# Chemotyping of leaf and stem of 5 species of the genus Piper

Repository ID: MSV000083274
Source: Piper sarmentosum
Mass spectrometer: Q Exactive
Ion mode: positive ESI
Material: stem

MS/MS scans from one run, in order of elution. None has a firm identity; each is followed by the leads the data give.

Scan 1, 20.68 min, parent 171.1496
171.149	100	precursor
89.072	59	C3H9N2O+
88.953	48
72.045	27	C3H6NO+
83.086	7	C6H11+
148.018	7
106.964	7
130.008	6
72.082	5	C4H10N+
147.990	4
129.979	3
55.055	2
124.974	2
97.008	1
153.091	1
130.017	1
111.081	1
93.070	1
69.071	1
127.989	1
118.984	1
126.129	1
120.024	1
125.096	1
130.160	1
128.951	1
84.045	1
81.097	1
131.140	1
109.866	1
88.076	1
65.041	1
Interpretation: [M+H]+ of C9H18N2O; best candidate, uncertain: 3-Cyclohexyl-1,1-dimethylurea, CN(C)C(=O)NC1CCCCC1. Confidence 0.52.
Possible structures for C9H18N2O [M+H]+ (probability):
- 3-Cyclohexyl-1,1-dimethylurea, CN(C)C(=O)NC1CCCCC1 52%
- something else 48%

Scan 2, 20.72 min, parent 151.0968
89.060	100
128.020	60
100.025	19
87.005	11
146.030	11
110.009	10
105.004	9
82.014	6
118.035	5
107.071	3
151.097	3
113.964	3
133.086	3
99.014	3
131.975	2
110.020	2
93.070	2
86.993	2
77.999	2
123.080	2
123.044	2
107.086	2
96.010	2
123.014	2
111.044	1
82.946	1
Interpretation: Likely Triethylene glycol, OCCOCCOCCO (C6H14O4, [M+H]+). Some main peaks are unassigned, so the spectrum may be mixed.

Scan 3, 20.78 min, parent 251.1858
59.050	100	C3H7O+
117.091	28	C6H13O2+
234.121	17
57.034	9	C3H5O+
188.115	7
251.182	7
118.073	5
64.017	5
168.919	2
101.060	2
99.081	2
100.076	1
118.049	1
175.132	1
141.086	1
116.053	1
158.103	1
225.991	1
Interpretation: [M+H]+ of C12H26O5; a weak lead is Tetrapropylene glycol, CC(O)COC(C)COC(C)COC(C)CO or something close to it. Likely class: Organooxygen compounds. Confidence 0.51.
Possible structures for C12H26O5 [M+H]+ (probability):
- Tetrapropylene glycol, CC(O)COC(C)COC(C)COC(C)CO 33%
- CC(O)COCC(C)OC(C)COCC(C)O 7%
- 1-[2-[2-(2-hydroxypropoxy)propoxy]propoxy]propan-2-ol, CC(O)COCC(C)OCC(C)OCC(C)O 6%
- 3-[3-[3-(3-hydroxypropoxy)propoxy]propoxy]propan-1-ol, OCCCOCCCOCCCOCCCO 4%
- something else 50%

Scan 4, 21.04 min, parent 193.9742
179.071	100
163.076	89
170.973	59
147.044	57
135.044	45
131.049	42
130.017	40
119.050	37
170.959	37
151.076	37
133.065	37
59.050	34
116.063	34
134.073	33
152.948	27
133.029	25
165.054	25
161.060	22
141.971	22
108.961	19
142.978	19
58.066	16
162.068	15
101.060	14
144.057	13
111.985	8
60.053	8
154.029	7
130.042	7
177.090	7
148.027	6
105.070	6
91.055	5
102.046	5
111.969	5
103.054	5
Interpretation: No annotation.

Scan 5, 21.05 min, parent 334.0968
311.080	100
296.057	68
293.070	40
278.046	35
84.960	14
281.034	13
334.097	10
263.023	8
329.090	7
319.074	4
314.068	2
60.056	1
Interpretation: Reads as metal adduct ion. Confidence 0.63.

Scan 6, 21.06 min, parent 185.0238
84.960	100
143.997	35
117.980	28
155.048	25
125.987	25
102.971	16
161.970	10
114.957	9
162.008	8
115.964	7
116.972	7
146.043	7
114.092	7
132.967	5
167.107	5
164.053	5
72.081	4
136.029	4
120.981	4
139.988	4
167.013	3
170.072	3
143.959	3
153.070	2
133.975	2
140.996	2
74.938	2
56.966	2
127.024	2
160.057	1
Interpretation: Reads as inorganic or metal-containing ion. Confidence 0.80.

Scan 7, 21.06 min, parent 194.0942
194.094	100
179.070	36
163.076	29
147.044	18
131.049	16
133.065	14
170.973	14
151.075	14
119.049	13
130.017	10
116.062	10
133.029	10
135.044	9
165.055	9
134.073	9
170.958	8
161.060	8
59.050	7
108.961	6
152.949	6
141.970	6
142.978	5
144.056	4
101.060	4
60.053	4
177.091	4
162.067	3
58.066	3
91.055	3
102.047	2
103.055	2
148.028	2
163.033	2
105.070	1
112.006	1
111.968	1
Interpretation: Reads as calcium adduct ion (CaC5H18N2O3+). Confidence 0.54.

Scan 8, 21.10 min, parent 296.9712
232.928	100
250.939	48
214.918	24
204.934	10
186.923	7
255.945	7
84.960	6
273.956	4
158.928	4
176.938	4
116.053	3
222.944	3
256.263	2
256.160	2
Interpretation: Reads as inorganic or metal-containing ion. Confidence 0.80.

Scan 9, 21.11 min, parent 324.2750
59.050	100	C3H7O+
307.248	45	C16H35O5+
173.154	29	C10H21O2+
115.112	25	C7H15O+
87.045	9	C4H7O2+
117.091	9	C6H13O2+
101.060	9	C5H9O2+
282.905	9
57.071	8	C4H9+
115.076	6	C6H11O2+
232.929	4
175.134	2
300.918	2
57.034	2
97.102	1
196.929	1
Interpretation: C16H38NO5+; most likely C16H34O5 as [M+NH4]+. No structure assigned. Likely class: Organooxygen compounds. Confidence 0.97.
Possible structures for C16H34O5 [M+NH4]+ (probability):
- CCCCOCC(C)OCC(C)OCC(C)OCC(C)O 30%
- 3-[3-[3-(3-butoxypropoxy)propoxy]propoxy]propan-1-ol, CCCCOCCCOCCCOCCCOCCCO 21%
- 2-[2-[2-(2-butoxypropoxy)propoxy]propoxy]propan-1-ol, CCCCOC(C)COC(C)COC(C)COC(C)CO 7%
- something else 42%

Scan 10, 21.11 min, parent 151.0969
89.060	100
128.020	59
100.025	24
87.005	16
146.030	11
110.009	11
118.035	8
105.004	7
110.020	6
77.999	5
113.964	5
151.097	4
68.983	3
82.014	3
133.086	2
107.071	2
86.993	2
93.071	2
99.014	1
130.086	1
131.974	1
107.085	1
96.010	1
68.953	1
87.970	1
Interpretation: Likely Triethylene glycol, OCCOCCOCCO (C6H14O4, [M+H]+). Some main peaks are unassigned, so the spectrum may be mixed.

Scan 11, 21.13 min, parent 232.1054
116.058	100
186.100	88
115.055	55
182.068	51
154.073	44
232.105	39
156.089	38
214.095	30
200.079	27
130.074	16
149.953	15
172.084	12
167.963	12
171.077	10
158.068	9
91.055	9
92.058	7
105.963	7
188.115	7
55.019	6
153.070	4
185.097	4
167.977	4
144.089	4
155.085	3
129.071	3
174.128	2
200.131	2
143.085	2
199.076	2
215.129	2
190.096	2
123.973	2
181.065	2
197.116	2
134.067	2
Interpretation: Composition C14H15O3+; not identified further. The selected precursor is its M+1 isotope peak.

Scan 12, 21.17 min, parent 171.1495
171.149	100	precursor
89.072	58	C3H9N2O+
88.953	49
72.045	29	C3H6NO+
83.086	9	C6H11+
106.963	8
130.008	8
148.018	5
97.008	4
147.990	3
72.081	3	C4H10N+
129.980	3
153.091	3
130.050	1
127.989	1
55.055	1
120.024	1
57.071	1
118.984	1
124.974	1
125.097	1
107.086	1
138.031	1
128.951	1
93.070	1
114.962	1
84.045	1
115.893	1
129.953	1
Interpretation: [M+H]+ of C9H18N2O; best candidate, uncertain: 3-Cyclohexyl-1,1-dimethylurea, CN(C)C(=O)NC1CCCCC1. Confidence 0.52.
Possible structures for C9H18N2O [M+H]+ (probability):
- 3-Cyclohexyl-1,1-dimethylurea, CN(C)C(=O)NC1CCCCC1 52%
- something else 48%

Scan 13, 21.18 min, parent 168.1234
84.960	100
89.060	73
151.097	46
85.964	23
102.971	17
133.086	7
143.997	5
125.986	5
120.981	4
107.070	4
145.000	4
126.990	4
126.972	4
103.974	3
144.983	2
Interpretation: C6H18NO4+; most likely C6H14O4 as [M+NH4]+. No structure assigned. Some main peaks are unassigned, so the spectrum may be mixed.

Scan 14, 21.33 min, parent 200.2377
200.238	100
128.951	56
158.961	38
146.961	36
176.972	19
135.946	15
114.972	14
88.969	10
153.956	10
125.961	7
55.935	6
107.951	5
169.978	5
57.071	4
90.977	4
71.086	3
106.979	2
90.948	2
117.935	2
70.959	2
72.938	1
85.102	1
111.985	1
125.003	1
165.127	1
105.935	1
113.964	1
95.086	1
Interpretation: Best ion formula, uncertain: C13H30N+. The call may need more than this one scan. Some main peaks are unassigned, so the spectrum may be mixed.

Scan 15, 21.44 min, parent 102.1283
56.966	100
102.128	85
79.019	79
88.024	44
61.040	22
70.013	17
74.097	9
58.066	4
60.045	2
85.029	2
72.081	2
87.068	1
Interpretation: Best ion formula, uncertain: C6H16N+. The call may need more than this one scan. Some main peaks are unassigned, so the spectrum may be mixed.

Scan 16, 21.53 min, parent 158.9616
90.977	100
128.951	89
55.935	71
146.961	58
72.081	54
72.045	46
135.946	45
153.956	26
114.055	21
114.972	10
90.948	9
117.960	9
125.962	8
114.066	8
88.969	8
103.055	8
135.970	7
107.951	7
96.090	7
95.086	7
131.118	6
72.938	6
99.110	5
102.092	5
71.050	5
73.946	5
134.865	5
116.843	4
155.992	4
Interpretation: Reads as inorganic or metal-containing ion. Confidence 0.80.
